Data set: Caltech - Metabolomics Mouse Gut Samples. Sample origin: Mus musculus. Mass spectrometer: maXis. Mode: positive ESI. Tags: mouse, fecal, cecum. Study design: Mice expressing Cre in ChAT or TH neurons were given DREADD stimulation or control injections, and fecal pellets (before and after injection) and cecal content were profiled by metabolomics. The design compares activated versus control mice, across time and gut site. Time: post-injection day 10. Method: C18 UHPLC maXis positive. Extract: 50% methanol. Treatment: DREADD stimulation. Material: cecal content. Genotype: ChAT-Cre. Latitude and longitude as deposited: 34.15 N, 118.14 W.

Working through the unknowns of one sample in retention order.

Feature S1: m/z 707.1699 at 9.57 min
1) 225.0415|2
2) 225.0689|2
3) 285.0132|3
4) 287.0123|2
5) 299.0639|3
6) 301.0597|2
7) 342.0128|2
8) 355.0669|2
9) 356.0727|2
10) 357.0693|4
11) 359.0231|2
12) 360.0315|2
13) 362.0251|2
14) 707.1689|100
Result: Reads as siloxane background ion. A better scan would help confirm this.

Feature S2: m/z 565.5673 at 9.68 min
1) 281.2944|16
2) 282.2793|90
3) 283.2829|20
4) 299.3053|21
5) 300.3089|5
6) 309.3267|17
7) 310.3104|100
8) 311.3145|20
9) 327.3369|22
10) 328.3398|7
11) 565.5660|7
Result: Best ion formula, uncertain: C36H73N2O2+. This spectrum alone may not be enough to confirm it.

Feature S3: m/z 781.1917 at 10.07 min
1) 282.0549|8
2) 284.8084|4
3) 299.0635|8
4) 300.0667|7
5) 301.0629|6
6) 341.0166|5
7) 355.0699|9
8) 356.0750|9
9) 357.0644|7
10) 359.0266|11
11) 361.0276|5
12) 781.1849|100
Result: Reads as siloxane background ion.

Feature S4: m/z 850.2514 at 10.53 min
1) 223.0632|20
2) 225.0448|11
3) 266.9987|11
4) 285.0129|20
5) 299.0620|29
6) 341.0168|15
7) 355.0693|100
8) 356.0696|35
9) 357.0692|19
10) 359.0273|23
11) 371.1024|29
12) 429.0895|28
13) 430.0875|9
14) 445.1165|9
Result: Reads as siloxane background ion.

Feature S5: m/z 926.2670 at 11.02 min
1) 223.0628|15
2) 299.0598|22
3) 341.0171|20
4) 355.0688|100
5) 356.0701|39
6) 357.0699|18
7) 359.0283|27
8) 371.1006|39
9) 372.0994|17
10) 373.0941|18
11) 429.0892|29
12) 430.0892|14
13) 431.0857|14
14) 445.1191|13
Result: Reads as siloxane background ion.

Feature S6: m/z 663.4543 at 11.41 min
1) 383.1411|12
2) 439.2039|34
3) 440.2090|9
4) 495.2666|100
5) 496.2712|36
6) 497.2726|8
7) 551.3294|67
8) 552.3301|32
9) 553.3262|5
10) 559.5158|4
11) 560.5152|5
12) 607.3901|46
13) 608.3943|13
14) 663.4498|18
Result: Likely Tris(2,4-di-tert-butylphenyl)phosphate, CC(C)(C)c1ccc(OP(=O)(Oc2ccc(C(C)(C)C)cc2C(C)(C)C)Oc2ccc(C(C)(C)C)cc2C(C)(C)C)c(C(C)(C)C)c1 (C42H63O4P, [M+H]+).

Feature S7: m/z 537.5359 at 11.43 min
1) 281.2941|19 = C18H37N2+
2) 282.2790|100 = C18H36NO+
3) 283.2821|20
4) 299.3044|19 = C18H39N2O+
5) 300.3074|4
6) 537.5329|2 = precursor
Result: Tentatively N-[2-(hexadecanoylamino)ethyl]hexadecanamide, CCCCCCCCCCCCCCCC(=O)NCCNC(=O)CCCCCCCCCCCCCCC or a related isomer (C34H68N2O2, [M+H]+).
Candidates for C34H68N2O2 [M+H]+, with the chance of each: N-[2-(hexadecanoylamino)ethyl]hexadecanamide, CCCCCCCCCCCCCCCC(=O)NCCNC(=O)CCCCCCCCCCCCCCC (0.68) | other (0.32)

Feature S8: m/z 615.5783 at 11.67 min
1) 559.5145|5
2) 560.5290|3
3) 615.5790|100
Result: Reads as inorganic or metal-containing ion. A better scan would help confirm this.

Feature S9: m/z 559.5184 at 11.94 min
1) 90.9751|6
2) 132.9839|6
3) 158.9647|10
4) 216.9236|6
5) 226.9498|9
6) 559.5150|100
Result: Reads as inorganic or metal-containing ion.

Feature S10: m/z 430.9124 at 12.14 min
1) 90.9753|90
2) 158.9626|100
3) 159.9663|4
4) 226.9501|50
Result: Reads as inorganic or metal-containing ion.

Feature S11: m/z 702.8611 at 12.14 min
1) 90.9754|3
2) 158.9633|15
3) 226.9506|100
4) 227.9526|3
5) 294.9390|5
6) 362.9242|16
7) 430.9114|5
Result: Reads as salt cluster ion (C7H14O21P2Na9+). A better scan would help confirm this.

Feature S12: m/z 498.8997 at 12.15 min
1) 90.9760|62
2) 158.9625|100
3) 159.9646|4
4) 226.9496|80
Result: Reads as salt cluster ion (C7H3O10F6Na6+).

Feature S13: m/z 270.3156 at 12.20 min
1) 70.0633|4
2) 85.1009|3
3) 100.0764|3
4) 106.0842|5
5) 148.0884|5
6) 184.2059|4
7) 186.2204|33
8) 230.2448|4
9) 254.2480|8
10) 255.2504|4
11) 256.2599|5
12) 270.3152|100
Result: Ion formula C18H40N+; adduct and structure open. A better scan would help confirm this.

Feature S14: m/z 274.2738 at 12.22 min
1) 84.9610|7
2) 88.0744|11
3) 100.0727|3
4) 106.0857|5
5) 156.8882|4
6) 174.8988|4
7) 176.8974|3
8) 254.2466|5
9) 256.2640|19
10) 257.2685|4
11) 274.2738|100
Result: Ion formula C16H36NO2+; adduct and structure open.

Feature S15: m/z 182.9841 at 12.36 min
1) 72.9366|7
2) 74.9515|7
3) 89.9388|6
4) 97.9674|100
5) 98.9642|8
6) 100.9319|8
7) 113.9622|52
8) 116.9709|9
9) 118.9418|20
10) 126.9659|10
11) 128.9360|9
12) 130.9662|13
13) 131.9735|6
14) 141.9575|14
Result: Reads as inorganic or metal-containing ion.
